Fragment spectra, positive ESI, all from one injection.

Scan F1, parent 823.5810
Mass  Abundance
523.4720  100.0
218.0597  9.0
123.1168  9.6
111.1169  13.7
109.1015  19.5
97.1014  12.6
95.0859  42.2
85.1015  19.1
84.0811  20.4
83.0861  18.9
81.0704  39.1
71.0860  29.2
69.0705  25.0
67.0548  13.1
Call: [M+H]+ of C42H83N2O11P; a weak lead is CCCCCCCCCCCCCCC(=O)OCC(COP(=O)(O)OCC(O)COC(=O)C(N)CCCCN)OC(=O)CCCCCCCCCCCCCC or something close to it. Class: Glycerophospholipids. Retention 7.6 min.
Possible structures for C42H83N2O11P [M+H]+ (probability): CCCCCCCCCCCCCCC(=O)OCC(COP(=O)(O)OCC(O)COC(=O)C(N)CCCCN)OC(=O)CCCCCCCCCCCCCC 16% | CC(C)CCCCCCCCCCCC(=O)OCC(COP(=O)(O)OCC(O)COC(=O)C(N)CCCCN)OC(=O)CCCCCCCCCCCC(C)C (in silico) 6% | other 78%

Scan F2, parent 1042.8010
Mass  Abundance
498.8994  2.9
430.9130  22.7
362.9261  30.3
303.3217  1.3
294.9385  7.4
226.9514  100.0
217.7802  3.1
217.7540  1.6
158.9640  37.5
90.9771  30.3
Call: Likely salt cluster ion: C15H11O26F6Na14+. Retention 7.6 min.

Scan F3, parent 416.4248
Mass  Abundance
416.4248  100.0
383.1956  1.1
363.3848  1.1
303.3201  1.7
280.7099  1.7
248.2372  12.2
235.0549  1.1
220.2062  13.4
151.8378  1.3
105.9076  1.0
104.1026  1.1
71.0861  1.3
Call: Ranked ion formulas (unconfirmed): C29H54N+ 0.89. Under C29H54N+: assigned ions: 248.2372 C17H30N+, 220.2062 C15H26N+, 71.0861 C5H11+. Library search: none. Retention 7.6 min.

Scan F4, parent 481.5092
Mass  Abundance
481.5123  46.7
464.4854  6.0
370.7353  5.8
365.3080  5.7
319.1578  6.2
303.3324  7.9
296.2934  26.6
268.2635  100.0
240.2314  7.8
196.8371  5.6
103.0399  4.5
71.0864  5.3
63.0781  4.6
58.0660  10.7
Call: Ranked ion formulas (unconfirmed): C31H65N2O+ 0.49. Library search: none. Retention 7.6 min.

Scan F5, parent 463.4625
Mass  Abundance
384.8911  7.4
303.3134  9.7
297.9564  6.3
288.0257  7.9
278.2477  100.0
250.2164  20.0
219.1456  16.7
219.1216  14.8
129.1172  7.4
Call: Assigned ions: 278.2477 C18H32NO+, 250.2164 C16H28NO+. Ion formula probably C30H59N2O+. Retention 7.3 min.

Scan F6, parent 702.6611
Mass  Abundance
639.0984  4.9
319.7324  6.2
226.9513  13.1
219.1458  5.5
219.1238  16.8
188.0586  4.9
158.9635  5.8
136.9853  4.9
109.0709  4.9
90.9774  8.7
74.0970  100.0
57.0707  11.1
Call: Small ions: 74.0970 C4H12N+. Ranked ion formulas (unconfirmed): C42H88NO6+ 0.31. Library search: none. Retention 7.4 min.

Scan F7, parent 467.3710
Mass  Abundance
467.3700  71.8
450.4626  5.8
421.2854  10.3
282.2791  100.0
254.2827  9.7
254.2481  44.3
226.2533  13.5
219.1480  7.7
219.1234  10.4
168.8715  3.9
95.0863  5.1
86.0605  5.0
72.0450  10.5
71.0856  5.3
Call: Small ions: 72.0450 C3H6NO+, 71.0856 C5H11+. No confident formula. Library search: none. Retention 7.5 min.

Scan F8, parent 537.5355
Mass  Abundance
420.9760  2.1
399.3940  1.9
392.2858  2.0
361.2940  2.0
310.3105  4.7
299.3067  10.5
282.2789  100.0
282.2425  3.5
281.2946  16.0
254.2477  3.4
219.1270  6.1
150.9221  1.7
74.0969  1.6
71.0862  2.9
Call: Assigned ions: 299.3067 C18H39N2O+, 282.2789 C18H36NO+. [M+H]+ of C34H68N2O2; a weak lead is N-[2-(hexadecanoylamino)ethyl]hexadecanamide, CCCCCCCCCCCCCCCC(=O)NCCNC(=O)CCCCCCCCCCCCCCC or something close to it. Class: Fatty Acyls. Retention 7.5 min.
Possible structures for C34H68N2O2 [M+H]+ (probability): N-[2-(hexadecanoylamino)ethyl]hexadecanamide, CCCCCCCCCCCCCCCC(=O)NCCNC(=O)CCCCCCCCCCCCCCC 55% | CCCCCCCCCCCCCCCCCC(=O)NCCNC(=O)CCCCCCCCCCCCC (in silico) 4% | other 41%

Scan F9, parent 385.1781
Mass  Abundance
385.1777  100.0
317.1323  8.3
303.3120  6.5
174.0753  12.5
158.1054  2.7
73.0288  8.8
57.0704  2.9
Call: Small ions: 73.0288 C3H5O2+, 57.0704 C4H9+. No confident formula. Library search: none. Retention 7.6 min.

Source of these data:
Organism: Staphylococcus
MS platform: Q Exactive HF
Preparation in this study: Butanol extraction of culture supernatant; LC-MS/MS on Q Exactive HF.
Data set: Staphylococcus epidermidis antimicrobial peptides and heterologous BGC knockout
Keywords: Antimicrobial Peptides, Non-targeted Metabolomics
